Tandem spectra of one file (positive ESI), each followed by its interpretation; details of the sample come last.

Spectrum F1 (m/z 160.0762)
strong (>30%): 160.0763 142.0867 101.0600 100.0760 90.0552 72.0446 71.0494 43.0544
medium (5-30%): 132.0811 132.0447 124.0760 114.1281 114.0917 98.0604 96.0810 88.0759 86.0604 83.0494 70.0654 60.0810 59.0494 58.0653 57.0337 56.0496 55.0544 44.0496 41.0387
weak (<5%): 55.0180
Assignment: Composition C10H10NO+; not identified further. This scan alone may not settle the call. Energy setting: 50.

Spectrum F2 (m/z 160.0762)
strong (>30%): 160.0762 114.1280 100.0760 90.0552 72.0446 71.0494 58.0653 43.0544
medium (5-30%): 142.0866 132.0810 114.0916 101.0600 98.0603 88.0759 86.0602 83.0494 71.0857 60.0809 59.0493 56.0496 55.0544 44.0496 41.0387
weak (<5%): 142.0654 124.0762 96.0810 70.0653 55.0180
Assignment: Composition C10H10NO+; not identified further. This scan alone may not settle the call. Energy setting: 50.

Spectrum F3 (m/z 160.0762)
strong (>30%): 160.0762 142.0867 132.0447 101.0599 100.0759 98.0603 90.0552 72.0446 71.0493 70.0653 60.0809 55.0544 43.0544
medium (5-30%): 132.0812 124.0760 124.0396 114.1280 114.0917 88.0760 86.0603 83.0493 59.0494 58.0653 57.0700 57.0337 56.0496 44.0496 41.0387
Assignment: Composition C10H10NO+; not identified further. This scan alone may not settle the call. Energy setting: 50.

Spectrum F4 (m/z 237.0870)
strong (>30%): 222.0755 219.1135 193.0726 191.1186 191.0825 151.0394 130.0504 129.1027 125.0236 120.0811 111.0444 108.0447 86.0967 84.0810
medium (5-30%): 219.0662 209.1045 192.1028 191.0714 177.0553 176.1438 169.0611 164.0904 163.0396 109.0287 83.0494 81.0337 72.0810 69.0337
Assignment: Ion formula probably C11H13N2O4+. The call may need more than this one scan. Confidence 0.55. Energy setting: 30.
Assigned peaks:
- 191.0825: C10H11N2O2+ (loss of CH2O2)
- 177.0553: C10H9O3+ (loss of CH4N2O)
- 169.0611: C7H9N2O3+ (loss of C4H4O)
- 163.0396: C9H7O3+ (loss of C2H6N2O)
- 151.0394: C8H7O3+ (loss of C3H6N2O)
- 130.0504: C5H8NO3+
- 125.0236: C6H5O3+
- 120.0811: C8H10N+
- 111.0444: C6H7O2+
- 109.0287: C6H5O2+
- 108.0447: C6H6NO+
- 84.0810: C5H10N+
- 83.0494: C5H7O+
- 81.0337: C5H5O+
- 69.0337: C4H5O+

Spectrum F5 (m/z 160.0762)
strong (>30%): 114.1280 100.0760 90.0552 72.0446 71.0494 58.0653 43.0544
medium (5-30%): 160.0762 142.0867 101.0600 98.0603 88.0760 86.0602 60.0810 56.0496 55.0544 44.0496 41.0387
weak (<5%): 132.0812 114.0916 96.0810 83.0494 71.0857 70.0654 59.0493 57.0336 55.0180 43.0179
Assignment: Composition C10H10NO+; not identified further. This scan alone may not settle the call. Energy setting: 50.

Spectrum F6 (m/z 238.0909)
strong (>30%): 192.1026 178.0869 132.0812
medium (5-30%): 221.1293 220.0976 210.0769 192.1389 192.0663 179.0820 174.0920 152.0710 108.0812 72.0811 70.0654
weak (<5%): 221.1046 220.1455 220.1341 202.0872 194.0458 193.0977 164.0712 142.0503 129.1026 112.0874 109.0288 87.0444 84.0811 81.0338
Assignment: By mass alone: 174.0920 C11H12NO+, 152.0710 C8H10NO2+, 132.0812 C9H10N+, 108.0812 C7H10N+, 72.0811 C4H10N+, 70.0654 C4H8N+. Formula candidates: C12H16NO2S+ (62% of fragment height). Energy setting: 30.

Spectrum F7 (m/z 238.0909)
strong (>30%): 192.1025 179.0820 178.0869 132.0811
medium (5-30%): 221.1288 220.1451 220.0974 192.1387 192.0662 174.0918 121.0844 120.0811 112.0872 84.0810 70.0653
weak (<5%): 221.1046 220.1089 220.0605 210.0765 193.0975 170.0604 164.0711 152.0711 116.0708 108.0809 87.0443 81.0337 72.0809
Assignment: By mass alone: 174.0918 C11H12NO+, 132.0811 C9H10N+, 120.0811 C8H10N+, 112.0872 C5H10N3+, 84.0810 C5H10N+, 70.0653 C4H8N+. Energy setting: 30.

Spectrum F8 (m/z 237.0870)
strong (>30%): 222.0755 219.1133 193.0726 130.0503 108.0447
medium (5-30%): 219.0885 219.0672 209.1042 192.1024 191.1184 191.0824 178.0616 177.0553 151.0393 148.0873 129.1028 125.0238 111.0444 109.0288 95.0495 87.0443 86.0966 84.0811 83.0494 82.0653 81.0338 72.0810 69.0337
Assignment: Ion formula probably C11H13N2O4+. The call may need more than this one scan. Energy setting: 30.

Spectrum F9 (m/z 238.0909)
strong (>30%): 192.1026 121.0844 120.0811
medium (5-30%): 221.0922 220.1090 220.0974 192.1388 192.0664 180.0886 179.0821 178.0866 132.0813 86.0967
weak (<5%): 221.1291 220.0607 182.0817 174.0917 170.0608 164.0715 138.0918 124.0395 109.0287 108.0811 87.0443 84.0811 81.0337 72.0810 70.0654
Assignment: By mass alone: 132.0813 C9H10N+, 120.0811 C8H10N+, 86.0967 C5H12N+. Energy setting: 30.

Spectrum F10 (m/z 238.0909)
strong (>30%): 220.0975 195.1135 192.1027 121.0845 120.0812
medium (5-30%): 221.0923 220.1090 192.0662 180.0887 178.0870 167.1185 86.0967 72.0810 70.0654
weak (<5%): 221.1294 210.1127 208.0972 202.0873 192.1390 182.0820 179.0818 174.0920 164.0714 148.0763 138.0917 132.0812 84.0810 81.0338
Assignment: By mass alone: 120.0812 C8H10N+, 86.0967 C5H12N+, 72.0810 C4H10N+, 70.0654 C4H8N+. Energy setting: 30.

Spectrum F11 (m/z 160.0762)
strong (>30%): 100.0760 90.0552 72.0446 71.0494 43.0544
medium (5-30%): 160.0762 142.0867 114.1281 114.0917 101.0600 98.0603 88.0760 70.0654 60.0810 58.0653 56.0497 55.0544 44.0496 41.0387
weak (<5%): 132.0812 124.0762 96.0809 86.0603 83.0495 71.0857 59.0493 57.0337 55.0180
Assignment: Composition C10H10NO+; not identified further. This scan alone may not settle the call. Energy setting: 50.

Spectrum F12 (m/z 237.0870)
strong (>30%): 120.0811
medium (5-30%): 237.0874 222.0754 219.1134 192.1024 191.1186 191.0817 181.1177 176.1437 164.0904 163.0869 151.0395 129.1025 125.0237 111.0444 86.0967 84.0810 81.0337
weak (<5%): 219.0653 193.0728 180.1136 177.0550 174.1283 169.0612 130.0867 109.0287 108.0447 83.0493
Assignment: Ion formula probably C11H13N2O4+. The call may need more than this one scan. Confidence 0.54. Energy setting: 30.
Assigned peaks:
- 237.0874: C11H13N2O4+ precursor
- 191.0817: C10H11N2O2+ (loss of CH2O2)
- 177.0550: C10H9O3+ (loss of CH4N2O)
- 169.0612: C7H9N2O3+ (loss of C4H4O)
- 163.0869: C9H11N2O+ (loss of C2H2O3)
- 151.0395: C8H7O3+ (loss of C3H6N2O)
- 125.0237: C6H5O3+
- 120.0811: C8H10N+
- 111.0444: C6H7O2+
- 109.0287: C6H5O2+
- 108.0447: C6H6NO+
- 84.0810: C5H10N+
- 83.0493: C5H7O+
- 81.0337: C5H5O+

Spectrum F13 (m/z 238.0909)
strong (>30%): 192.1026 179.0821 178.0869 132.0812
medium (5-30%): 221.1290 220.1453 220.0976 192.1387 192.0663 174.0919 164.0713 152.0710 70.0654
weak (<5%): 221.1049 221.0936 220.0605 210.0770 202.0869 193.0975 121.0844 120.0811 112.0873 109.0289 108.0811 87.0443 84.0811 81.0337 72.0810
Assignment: By mass alone: 174.0919 C11H12NO+, 152.0710 C8H10NO2+, 132.0812 C9H10N+, 70.0654 C4H8N+. Formula candidates: C12H16NO2S+ (57% of fragment height). Energy setting: 30.

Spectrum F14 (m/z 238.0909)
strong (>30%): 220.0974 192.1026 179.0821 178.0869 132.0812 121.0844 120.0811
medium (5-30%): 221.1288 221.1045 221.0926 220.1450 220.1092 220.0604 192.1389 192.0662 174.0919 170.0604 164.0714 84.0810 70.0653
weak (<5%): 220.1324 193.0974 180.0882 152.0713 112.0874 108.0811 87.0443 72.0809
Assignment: By mass alone: 174.0919 C11H12NO+, 132.0812 C9H10N+, 120.0811 C8H10N+, 84.0810 C5H10N+, 70.0653 C4H8N+. Energy setting: 30.

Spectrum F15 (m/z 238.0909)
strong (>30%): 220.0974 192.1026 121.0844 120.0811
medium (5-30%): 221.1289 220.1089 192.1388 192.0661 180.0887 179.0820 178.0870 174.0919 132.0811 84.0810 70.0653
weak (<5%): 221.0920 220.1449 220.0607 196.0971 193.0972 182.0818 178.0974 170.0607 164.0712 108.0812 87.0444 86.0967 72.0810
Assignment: By mass alone: 174.0919 C11H12NO+, 132.0811 C9H10N+, 120.0811 C8H10N+, 84.0810 C5H10N+, 70.0653 C4H8N+. Energy setting: 30.

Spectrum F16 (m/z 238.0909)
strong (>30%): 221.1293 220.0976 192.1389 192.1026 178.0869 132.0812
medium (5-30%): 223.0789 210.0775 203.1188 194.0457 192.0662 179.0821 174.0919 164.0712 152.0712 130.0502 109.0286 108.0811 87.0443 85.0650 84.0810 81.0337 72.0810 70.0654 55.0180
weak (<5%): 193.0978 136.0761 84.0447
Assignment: By mass alone: 174.0919 C11H12NO+, 152.0712 C8H10NO2+, 132.0812 C9H10N+, 130.0502 C5H8NO3+, 109.0286 C6H5O2+, 108.0811 C7H10N+, 87.0443 C4H7O2+, 85.0650 C5H9O+, 84.0810 C5H10N+, 81.0337 C5H5O+, 72.0810 C4H10N+, 70.0654 C4H8N+, 55.0180 C3H3O+. Energy setting: 30.

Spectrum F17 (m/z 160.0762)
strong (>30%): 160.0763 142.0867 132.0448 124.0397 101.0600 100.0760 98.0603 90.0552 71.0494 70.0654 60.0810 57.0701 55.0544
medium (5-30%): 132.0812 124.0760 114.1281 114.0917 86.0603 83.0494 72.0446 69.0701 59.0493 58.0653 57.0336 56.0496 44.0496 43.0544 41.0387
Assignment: Composition C10H10NO+; not identified further. This scan alone may not settle the call. Energy setting: 50.

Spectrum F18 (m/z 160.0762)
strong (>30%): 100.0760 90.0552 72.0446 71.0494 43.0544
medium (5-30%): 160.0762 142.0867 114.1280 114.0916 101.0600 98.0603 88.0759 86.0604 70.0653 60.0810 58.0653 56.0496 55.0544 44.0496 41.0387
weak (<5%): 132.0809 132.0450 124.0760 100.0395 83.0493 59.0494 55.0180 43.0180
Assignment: Composition C10H10NO+; not identified further. This scan alone may not settle the call. Energy setting: 50.

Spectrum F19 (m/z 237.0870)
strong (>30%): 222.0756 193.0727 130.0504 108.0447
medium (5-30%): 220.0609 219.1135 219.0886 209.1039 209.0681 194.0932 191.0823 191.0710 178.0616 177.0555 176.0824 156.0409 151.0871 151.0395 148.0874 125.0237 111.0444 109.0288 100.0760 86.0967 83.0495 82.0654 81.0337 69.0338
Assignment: Precursor loses CH2O2 to 191.0823, C3H2O3 to 151.0871, C5H7NO3 to 108.0447. By mass alone: 151.0871 C8H11N2O+, 151.0395 C8H7O3+, 130.0504 C5H8NO3+, 125.0237 C6H5O3+, 111.0444 C6H7O2+, 109.0288 C6H5O2+, 108.0447 C6H6NO+, 100.0760 C5H10NO+, 83.0495 C5H7O+, 82.0654 C5H8N+, 81.0337 C5H5O+, 69.0338 C4H5O+. Energy setting: 30.

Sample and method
Acquired on: Thermo Orbitrap Exploris 480
Study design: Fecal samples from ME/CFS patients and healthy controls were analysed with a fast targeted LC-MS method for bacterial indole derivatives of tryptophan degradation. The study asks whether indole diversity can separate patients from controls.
Sample metadata: clinical group: ME/CFS patient; extract: 50% methanol, C18 solid phase extraction; material: feces; chromatography: Reversed phase; CORTECS UPLC T3 (50 x 2.1mm, 1.6um); condition: MECFS
Study: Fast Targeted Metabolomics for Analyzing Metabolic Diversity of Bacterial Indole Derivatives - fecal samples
